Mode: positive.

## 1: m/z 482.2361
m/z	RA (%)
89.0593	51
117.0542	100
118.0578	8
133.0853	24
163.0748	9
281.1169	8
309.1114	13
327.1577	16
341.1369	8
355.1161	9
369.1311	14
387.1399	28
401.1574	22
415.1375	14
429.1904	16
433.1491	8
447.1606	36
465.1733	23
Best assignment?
C24H36NO9+; most likely C24H32O9 as [M+NH4]+. No structure assigned. A better scan would help confirm this. It comes off at 355 s.

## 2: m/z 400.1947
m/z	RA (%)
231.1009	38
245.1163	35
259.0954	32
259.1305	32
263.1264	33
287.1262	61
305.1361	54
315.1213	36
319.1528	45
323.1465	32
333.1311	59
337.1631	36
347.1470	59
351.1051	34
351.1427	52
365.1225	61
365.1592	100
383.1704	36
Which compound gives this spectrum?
C19H30NO8+; most likely C19H26O8 as [M+NH4]+. No structure assigned. It comes off at 356 s.

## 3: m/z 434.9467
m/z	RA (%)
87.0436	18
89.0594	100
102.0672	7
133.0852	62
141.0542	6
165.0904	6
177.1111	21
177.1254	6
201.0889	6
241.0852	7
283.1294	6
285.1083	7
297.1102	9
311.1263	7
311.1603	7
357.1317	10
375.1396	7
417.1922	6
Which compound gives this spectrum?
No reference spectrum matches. Formula: undetermined. Small ions: 133.0852 C6H13O3+, 89.0594 C4H9O2+, 87.0436 C4H7O2+. Commonly read as 133.0852 (polyethylene glycol unit), 89.0594 (polyethylene glycol unit), though other structures fit. It comes off at 357 s.

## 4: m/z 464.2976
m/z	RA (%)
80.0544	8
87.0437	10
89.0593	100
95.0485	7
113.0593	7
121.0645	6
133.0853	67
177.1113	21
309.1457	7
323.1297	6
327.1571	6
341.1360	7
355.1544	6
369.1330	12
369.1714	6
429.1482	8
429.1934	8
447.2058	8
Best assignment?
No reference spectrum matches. Tentative formulas, best first: C26H42NO6+ (score 0.25, explains 53%). Small ions: 133.0853 C6H13O3+, 89.0593 C4H9O2+, 87.0437 C4H7O2+. Commonly read as 133.0853 (polyethylene glycol unit), 89.0593 (polyethylene glycol unit), though other structures fit. It comes off at 363 s.

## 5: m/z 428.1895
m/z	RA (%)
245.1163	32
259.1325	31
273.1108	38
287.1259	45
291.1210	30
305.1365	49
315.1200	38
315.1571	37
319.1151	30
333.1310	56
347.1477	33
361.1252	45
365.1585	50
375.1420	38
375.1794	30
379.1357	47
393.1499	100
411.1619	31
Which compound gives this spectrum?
C20H30NO9+; most likely C20H26O9 as [M+NH4]+. No structure assigned. It comes off at 370 s.

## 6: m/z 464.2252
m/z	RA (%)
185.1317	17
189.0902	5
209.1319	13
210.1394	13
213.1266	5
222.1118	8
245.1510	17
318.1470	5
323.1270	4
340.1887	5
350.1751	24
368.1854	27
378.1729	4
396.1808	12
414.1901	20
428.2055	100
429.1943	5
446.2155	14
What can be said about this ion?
C24H34NO8+; most likely C24H33NO8 as [M+H]+. No structure assigned. It comes off at 374 s.

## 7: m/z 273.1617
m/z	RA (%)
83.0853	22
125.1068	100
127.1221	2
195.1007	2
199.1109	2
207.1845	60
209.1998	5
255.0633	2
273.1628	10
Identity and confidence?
Best ion formula, uncertain: C13H25N2O2S+. It comes off at 378 s.
Chance of each structure for C13H24N2O2S [M+H]+: 0.42 (cyclohexylamino)-cyclohexyliminomethanesulfinic acid, O=S(O)C(=NC1CCCCC1)NC1CCCCC1; 0.58 something else

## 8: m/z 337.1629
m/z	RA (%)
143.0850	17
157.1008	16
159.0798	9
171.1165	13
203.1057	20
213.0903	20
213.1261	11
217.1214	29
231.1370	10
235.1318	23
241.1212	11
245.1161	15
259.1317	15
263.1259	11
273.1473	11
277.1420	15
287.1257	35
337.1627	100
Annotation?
C18H25O6+; most likely C18H24O6 as [M+H]+. No structure assigned. It comes off at 388 s.

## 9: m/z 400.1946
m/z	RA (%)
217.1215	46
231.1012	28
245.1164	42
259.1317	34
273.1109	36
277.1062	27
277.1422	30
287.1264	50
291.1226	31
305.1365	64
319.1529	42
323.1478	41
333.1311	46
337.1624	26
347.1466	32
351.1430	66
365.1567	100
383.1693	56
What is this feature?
C19H30NO8+; most likely C19H26O8 as [M+NH4]+. No structure assigned. It comes off at 400 s.

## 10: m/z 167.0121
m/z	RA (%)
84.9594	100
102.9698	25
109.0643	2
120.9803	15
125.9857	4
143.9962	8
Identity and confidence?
Reads as inorganic or metal-containing ion. It comes off at 404 s.

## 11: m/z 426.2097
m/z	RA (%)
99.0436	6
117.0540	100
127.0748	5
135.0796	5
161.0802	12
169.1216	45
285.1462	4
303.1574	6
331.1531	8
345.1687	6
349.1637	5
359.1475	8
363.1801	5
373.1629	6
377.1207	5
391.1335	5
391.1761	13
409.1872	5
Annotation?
C21H32NO8+; most likely C21H28O8 as [M+NH4]+. No structure assigned. It comes off at 411 s.

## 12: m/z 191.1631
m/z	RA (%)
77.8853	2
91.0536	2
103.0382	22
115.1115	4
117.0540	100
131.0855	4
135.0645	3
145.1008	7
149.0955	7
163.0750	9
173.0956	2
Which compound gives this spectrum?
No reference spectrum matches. Formula: undetermined. It comes off at 411 s.

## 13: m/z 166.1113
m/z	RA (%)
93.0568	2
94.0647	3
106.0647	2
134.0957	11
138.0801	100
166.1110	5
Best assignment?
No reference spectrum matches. Formula: undetermined. Mass differences fit C2H4 to 138.0801. Small ions: 134.0957 C9H12N+. It comes off at 413 s.

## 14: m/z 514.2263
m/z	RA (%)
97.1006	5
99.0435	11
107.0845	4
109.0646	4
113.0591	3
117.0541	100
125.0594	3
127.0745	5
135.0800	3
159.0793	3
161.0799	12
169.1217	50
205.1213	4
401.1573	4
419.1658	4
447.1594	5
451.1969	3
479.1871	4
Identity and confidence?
Best ion formula, uncertain: C24H36NO11+. It comes off at 420 s.

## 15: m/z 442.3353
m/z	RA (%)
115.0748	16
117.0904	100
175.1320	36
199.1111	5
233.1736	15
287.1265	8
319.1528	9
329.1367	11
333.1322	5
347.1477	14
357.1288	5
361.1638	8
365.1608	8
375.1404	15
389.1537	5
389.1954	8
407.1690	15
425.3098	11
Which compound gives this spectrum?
[M+NH4]+ of C21H44O8; probably PPG (7), CC(O)COC(C)COC(C)COC(C)COC(C)COC(C)COC(C)CO or a near isomer. Likely class: Organooxygen compounds. It comes off at 423 s.
Chance of each structure for C21H44O8 [M+NH4]+: 0.10 PPG (7), CC(O)COC(C)COC(C)COC(C)COC(C)COC(C)COC(C)CO; 0.90 something else

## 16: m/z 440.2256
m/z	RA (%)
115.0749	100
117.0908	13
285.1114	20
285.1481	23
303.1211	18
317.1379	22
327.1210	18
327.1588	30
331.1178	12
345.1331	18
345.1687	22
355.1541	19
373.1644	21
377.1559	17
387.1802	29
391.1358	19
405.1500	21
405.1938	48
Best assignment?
C22H34NO8+; most likely C22H30O8 as [M+NH4]+. No structure assigned. It comes off at 434 s.

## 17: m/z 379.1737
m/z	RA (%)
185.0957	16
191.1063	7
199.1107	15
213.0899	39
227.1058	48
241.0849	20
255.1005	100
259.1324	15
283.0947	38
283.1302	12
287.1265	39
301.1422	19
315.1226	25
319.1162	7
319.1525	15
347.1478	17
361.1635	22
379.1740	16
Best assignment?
C20H27O7+; most likely C20H26O7 as [M+H]+. No structure assigned. It comes off at 434 s.

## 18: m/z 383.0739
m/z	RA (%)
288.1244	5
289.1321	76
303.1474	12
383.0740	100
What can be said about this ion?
Best ion formula, uncertain: C20H20BrN2O+. A better scan would help confirm this. It comes off at 437 s.

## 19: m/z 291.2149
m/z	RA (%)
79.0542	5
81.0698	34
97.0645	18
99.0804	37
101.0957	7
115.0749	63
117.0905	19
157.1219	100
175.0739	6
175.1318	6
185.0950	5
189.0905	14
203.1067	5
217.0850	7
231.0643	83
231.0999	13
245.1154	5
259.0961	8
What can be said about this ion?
C15H31O5+; most likely C15H30O5 as [M+H]+. No structure assigned. It comes off at 439 s.
Chance of each structure for C15H30O5 [M+H]+: 0.30 C=CCOCC(C)OCC(C)OCC(C)OCC(C)O; 0.24 C=CCOCC(CC)(CO)COCC(CC)(CO)CO; 0.46 something else

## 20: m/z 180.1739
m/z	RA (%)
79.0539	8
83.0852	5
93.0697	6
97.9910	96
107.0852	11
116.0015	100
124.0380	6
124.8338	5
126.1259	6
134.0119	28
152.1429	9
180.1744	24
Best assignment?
Best ion formula, uncertain: C12H22N+. May be an in-source fragment. Some main peaks are unassigned, so the spectrum may be mixed. It comes off at 443 s.

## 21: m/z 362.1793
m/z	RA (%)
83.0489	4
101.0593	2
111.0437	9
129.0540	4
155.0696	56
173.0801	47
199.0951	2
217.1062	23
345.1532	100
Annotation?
Tentatively 1,4,11,14-tetraoxacycloicosane-5,10,15,20-tetrone, O=C1CCCCC(=O)OCCOC(=O)CCCCC(=O)OCCO1 (C16H24O8, [M+NH4]+). Likely class: Carboxylic acids and derivatives. It comes off at 449 s.
Chance of each structure for C16H24O8 [M+NH4]+: 0.54 1,4,11,14-tetraoxacycloicosane-5,10,15,20-tetrone, O=C1CCCCC(=O)OCCOC(=O)CCCCC(=O)OCCO1; 0.03 1,6,11,16-tetraoxacycloicosane-2,5,12,15-tetrone, O=C1CCC(=O)OCCCCOC(=O)CCC(=O)OCCCCO1; 0.43 something else

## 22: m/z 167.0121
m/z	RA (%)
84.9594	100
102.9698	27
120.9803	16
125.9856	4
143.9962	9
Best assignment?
Reads as inorganic or metal-containing ion. It comes off at 452 s.

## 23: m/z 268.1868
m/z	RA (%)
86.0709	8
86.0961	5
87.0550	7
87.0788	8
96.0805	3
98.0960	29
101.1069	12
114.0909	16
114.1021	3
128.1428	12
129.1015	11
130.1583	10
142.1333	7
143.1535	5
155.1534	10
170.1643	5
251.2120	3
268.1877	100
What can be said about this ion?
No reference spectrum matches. Formula: undetermined. Small ions: 128.1428 C8H18N+, 114.0909 C6H12NO+, 98.0960 C6H12N+. It comes off at 459 s.

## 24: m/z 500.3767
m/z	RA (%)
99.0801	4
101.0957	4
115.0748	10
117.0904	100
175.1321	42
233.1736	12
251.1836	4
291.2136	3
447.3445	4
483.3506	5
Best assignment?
[M+NH4]+ of C24H50O9, probably PPG (8), CC(O)COC(C)COC(C)COC(C)COC(C)COC(C)COC(C)COC(C)CO. Likely class: Organooxygen compounds. It comes off at 460 s.
Chance of each structure for C24H50O9 [M+NH4]+: 0.77 PPG (8), CC(O)COC(C)COC(C)COC(C)COC(C)COC(C)COC(C)COC(C)CO; 0.05 OCCCOCCCOCCCOCCCOCCCOCCCOCCCOCCCO; 0.04 CC(O)COC(C)COC(C)COC(C)COCC(C)OCC(C)OCC(C)OCC(C)O; 0.14 something else

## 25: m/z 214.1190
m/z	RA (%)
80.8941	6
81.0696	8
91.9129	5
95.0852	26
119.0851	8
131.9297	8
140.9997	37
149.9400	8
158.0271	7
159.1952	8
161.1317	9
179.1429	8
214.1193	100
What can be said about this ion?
Ion formula C12H17NNaO+; adduct and structure open. Another ion of the same compound would help confirm this. It comes off at 466 s.

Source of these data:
Source given for the study: environmental samples
Instrument: Q Exactive
Sample metadata: setting: Amazon rain-forest soil; extract: solid phase extraction (PPL), methanol; material: soil dissolved organic matter; method: C18 reverse phase, positive mode, Q Exactive
Study: Soil DOM
